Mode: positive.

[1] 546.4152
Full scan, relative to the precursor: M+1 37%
Mz=84.020, h=256 / Mz=156.138, h=1000, assignment=C9H18NO+ / Mz=489.111, h=265
Best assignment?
Ion formula probably C33H56NO5+. Confidence 0.52. Elutes at 20.4 min. CE 21.

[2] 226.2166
Mz=86.097, h=38, assignment=C5H12N+ / Mz=100.112, h=26, assignment=C6H14N+ / Mz=125.896, h=21 / Mz=126.128, h=54, assignment=C8H16N+ / Mz=154.159, h=34, assignment=C10H20N+ / Mz=166.159, h=37, assignment=C11H20N+ / Mz=184.169, h=51, assignment=C11H22NO+ / Mz=226.217, h=1000, assignment=C14H28NO+ (precursor)
Which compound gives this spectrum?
Ion formula probably C14H28NO+. Confidence 0.84. The spectrum may be mixed. Elutes at 20.4 min. CE 21.

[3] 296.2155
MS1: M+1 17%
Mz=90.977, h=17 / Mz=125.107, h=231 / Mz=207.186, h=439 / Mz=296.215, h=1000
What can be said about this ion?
Tentative formulas, best first: C16H30N3S+ (score 0.79, explains 85%). Top candidate: [M+H]+ of C16H29N3S. Assuming C16H30N3S+: main product ions: 207.186 C13H23N2+, 125.107 C7H13N2+. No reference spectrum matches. Elutes at 20.4 min. CE 21.

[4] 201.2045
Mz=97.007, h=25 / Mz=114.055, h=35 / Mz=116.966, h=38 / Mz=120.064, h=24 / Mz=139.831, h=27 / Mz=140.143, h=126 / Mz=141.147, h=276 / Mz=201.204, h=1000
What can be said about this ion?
The ion is C12H26NO+. What was isolated is the M+1 isotope of that ion. Elutes at 20.4 min. CE 21.

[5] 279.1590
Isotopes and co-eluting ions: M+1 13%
Mz=57.070, h=57, assignment=C4H9+ / Mz=71.085, h=72, assignment=C5H11+ / Mz=149.023, h=1000, assignment=C8H5O3+ / Mz=167.034, h=337, assignment=C8H7O4+ / Mz=279.159, h=50, assignment=C16H23O4+ (precursor)
Best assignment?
Tentatively MEHP, CCCCC(CC)COC(=O)c1ccccc1C(=O)O (C16H22O4, [M+H]+). Confidence 0.67. Elutes at 20.4 min. CE 21.
Structure candidates for C16H22O4 [M+H]+, most likely first: 0.67 MEHP, CCCCC(CC)COC(=O)c1ccccc1C(=O)O; 0.04 Octyl hydrogen phthalate, CCCCCCCCOC(=O)c1ccccc1C(=O)O; 0.29 something else

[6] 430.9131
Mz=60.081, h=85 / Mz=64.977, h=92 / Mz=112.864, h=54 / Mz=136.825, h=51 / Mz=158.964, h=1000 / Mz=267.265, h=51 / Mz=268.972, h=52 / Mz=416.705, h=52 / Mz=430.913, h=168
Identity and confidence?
Reads as inorganic or metal-containing ion. This scan alone may not settle the call. Confidence 0.78. The spectrum may be mixed. Elutes at 20.4 min. CE 21.

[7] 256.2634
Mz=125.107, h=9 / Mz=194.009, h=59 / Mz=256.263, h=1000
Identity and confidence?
The ion is C16H34NO+. May be an in-source fragment. The spectrum may be mixed. Elutes at 20.4 min. CE 21.

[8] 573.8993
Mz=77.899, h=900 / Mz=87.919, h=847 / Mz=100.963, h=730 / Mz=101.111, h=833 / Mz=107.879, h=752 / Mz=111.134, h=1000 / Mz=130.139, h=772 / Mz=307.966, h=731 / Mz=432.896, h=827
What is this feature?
Reads as inorganic or metal-containing ion. Confidence 0.65. Elutes at 20.4 min. CE 21.

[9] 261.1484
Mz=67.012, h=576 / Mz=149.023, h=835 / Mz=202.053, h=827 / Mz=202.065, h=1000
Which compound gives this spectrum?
Ion formula probably C16H21O3+. Elutes at 20.4 min. CE 21.

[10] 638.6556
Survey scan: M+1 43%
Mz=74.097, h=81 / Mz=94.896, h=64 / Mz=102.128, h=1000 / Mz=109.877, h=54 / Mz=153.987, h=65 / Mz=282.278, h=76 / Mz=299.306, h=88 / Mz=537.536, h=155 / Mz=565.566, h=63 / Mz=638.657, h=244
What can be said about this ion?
Tentative formulas, best first: C40H84N3O2+ (score 0.65, explains 77%). Assuming C40H84N3O2+: main product ions: 565.566 C36H73N2O2+, 537.536 C34H69N2O2+, 299.306 C18H39N2O+, 282.278 C18H36NO+, 102.128 C6H16N+, 74.097 C4H12N+. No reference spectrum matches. Elutes at 20.4 min. CE 21.

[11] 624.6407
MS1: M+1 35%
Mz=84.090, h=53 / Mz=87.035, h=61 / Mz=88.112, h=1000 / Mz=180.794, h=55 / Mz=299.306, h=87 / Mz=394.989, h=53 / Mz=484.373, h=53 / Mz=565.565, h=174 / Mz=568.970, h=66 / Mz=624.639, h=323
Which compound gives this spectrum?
Tentative formulas, best first: C39H82N3O2+ (score 0.36, explains 55%). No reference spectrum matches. Elutes at 20.4 min. CE 21.

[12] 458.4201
Mz=88.112, h=1000, assignment=C5H14N+ / Mz=301.324, h=439 / Mz=307.380, h=440
Best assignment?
Ion formula probably C27H56NO4+. This scan alone may not settle the call. Confidence 0.78. Elutes at 20.4 min. CE 21.

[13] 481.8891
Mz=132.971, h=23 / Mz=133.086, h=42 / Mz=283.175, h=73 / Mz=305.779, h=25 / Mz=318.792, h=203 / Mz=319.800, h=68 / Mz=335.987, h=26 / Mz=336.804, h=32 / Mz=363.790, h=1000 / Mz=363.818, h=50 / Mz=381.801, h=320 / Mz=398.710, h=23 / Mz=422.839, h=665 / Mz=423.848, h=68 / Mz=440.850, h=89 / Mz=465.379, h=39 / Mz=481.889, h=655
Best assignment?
Reads as inorganic or metal-containing ion. Confidence 0.80. Elutes at 20.4 min. CE 21.

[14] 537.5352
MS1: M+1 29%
Mz=112.034, h=24 / Mz=135.924, h=27 / Mz=281.295, h=305, assignment=C18H37N2+ / Mz=282.279, h=385, assignment=C18H36NO+ / Mz=299.305, h=374, assignment=C18H39N2O+ / Mz=332.752, h=26 / Mz=378.908, h=23 / Mz=437.195, h=24 / Mz=468.051, h=27 / Mz=537.535, h=1000, assignment=C34H69N2O2+ (precursor)
Identity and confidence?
[M+H]+ of C34H68N2O2; probably N-[2-(hexadecanoylamino)ethyl]hexadecanamide, CCCCCCCCCCCCCCCC(=O)NCCNC(=O)CCCCCCCCCCCCCCC or a near isomer. Confidence 0.71. Elutes at 20.4 min. CE 21.
Structure candidates for C34H68N2O2 [M+H]+, most likely first: 0.71 N-[2-(hexadecanoylamino)ethyl]hexadecanamide, CCCCCCCCCCCCCCCC(=O)NCCNC(=O)CCCCCCCCCCCCCCC; 0.04 2-hexyl-N-[2-(2-hexyldecanoylamino)ethyl]decanamide, CCCCCCCCC(CCCCCC)C(=O)NCCNC(=O)C(CCCCCC)CCCCCCCC; 0.25 something else

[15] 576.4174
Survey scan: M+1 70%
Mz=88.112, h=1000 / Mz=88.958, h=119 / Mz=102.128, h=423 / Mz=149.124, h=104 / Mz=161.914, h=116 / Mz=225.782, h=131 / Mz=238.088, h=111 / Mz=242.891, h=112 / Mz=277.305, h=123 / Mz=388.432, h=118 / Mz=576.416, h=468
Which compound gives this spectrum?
Formula: undetermined. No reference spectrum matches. Elutes at 20.4 min. CE 21.

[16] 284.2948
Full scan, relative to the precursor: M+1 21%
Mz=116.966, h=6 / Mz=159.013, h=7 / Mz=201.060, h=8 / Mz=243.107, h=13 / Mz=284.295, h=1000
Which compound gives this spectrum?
Ion formula probably C18H38NO+. May be an in-source fragment. Elutes at 20.5 min. CE 21.

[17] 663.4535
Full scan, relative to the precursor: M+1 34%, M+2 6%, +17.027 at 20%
Mz=439.203, h=65, assignment=C26H32O4P+ / Mz=495.266, h=553, assignment=C30H40O4P+ / Mz=551.328, h=610, assignment=C34H48O4P+ / Mz=552.330, h=25 / Mz=607.390, h=494, assignment=C38H56O4P+ / Mz=608.392, h=18 / Mz=663.453, h=1000, assignment=C42H64O4P+ (precursor)
Best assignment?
[M+H]+ of C42H63O4P, probably Tris(2,4-di-tert-butylphenyl)phosphate, CC(C)(C)c1ccc(OP(=O)(Oc2ccc(C(C)(C)C)cc2C(C)(C)C)Oc2ccc(C(C)(C)C)cc2C(C)(C)C)c(C(C)(C)C)c1. Likely class: Organic phosphoric acids and derivatives. Confidence 0.81. Elutes at 20.5 min. CE 21.
Structure candidates for C42H63O4P [M+H]+, most likely first: 0.81 Tris(2,4-di-tert-butylphenyl)phosphate, CC(C)(C)c1ccc(OP(=O)(Oc2ccc(C(C)(C)C)cc2C(C)(C)C)Oc2ccc(C(C)(C)C)cc2C(C)(C)C)c(C(C)(C)C)c1; 0.19 something else

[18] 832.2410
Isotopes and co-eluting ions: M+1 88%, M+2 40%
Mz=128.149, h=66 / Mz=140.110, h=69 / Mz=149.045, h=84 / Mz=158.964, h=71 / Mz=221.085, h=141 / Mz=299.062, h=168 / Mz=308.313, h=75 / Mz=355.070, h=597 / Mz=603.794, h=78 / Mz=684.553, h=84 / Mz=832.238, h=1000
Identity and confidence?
Reads as siloxane background ion. This scan alone may not settle the call. Confidence 0.93. Elutes at 20.5 min. CE 21.

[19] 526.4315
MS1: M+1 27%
Mz=89.060, h=226 / Mz=133.086, h=545 / Mz=209.117, h=373, assignment=C12H17O3+ / Mz=212.061, h=230 / Mz=327.202, h=668, assignment=C14H31O8+ / Mz=425.839, h=269 / Mz=496.082, h=228 / Mz=526.431, h=1000, assignment=C27H60NO8+ (precursor)
Best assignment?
Likely formula C27H56O8 ([M+NH4]+, ion C27H60NO8+). This scan alone may not settle the call. Confidence 0.83. Elutes at 20.5 min. CE 21.
Structure candidates for C27H56O8 [M+NH4]+, most likely first: 0.21 CCCCCCCCCCCCCOCCOCCOCCOCCOCCOCCOCCO; 0.05 CCCCCCCCCCCC(C)OCCOCCOCCOCCOCCOCCOCCO (in silico); 0.74 something else

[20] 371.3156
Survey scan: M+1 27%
Mz=56.972, h=116 / Mz=57.070, h=167, assignment=C4H9+ from *CCCC / Mz=73.047, h=181 / Mz=89.060, h=128 / Mz=96.102, h=121 / Mz=111.044, h=421, assignment=C6H7O2+ / Mz=129.055, h=1000, assignment=C6H9O3+ / Mz=147.065, h=255, assignment=C6H11O4+ / Mz=259.191, h=149, assignment=C14H27O4+ from *OC(=O)CCCCC(=O)OCC(CC)CCCC / Mz=355.069, h=399 / Mz=371.316, h=274, assignment=C22H43O4+ (precursor)
Which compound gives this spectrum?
[M+H]+ of C22H42O4, probably Di(2-ethylhexyl) adipate, CCCCC(CC)COC(=O)CCCCC(=O)OCC(CC)CCCC. Confidence 0.88. Elutes at 20.5 min. CE 21.
Structure candidates for C22H42O4 [M+H]+, most likely first: 0.88 Di(2-ethylhexyl) adipate, CCCCC(CC)COC(=O)CCCCC(=O)OCC(CC)CCCC; 0.03 Dioctyl adipate, CCCCCCCCOC(=O)CCCCC(=O)OCCCCCCCC; 0.09 something else

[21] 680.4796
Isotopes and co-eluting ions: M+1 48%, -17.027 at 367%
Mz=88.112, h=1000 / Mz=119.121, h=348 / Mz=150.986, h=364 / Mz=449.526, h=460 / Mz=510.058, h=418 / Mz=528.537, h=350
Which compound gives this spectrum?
The ion is C42H67NO4P+. Another ion of the same compound would help confirm this. Much of the strong signal is not assigned to this ion. Elutes at 20.5 min. CE 21.

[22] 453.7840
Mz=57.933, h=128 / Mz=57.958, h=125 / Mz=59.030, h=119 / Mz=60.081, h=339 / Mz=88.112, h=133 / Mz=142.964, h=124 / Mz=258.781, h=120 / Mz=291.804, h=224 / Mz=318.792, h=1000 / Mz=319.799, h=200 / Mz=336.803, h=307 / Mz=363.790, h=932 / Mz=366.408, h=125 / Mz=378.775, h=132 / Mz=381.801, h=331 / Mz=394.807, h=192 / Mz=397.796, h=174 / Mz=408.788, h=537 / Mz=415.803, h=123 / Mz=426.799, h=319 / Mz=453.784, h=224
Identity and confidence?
Reads as inorganic or metal-containing ion. Confidence 0.80. The spectrum may be mixed. Elutes at 20.5 min. CE 21.

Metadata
Species: Homo sapiens; human cytomegalovirus
Instrument: Thermo Orbitrap Exploris 240
Study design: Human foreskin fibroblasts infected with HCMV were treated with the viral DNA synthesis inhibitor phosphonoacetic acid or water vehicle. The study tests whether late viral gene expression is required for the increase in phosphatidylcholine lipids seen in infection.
Sample metadata: material: cultured primary fibroblast cells; method: positive mode, reversed phase C18; treatment: HCMV infection with vehicle (water); strain: primary human foreskin fibroblasts (HFF); time: 72 hours post infection
Title: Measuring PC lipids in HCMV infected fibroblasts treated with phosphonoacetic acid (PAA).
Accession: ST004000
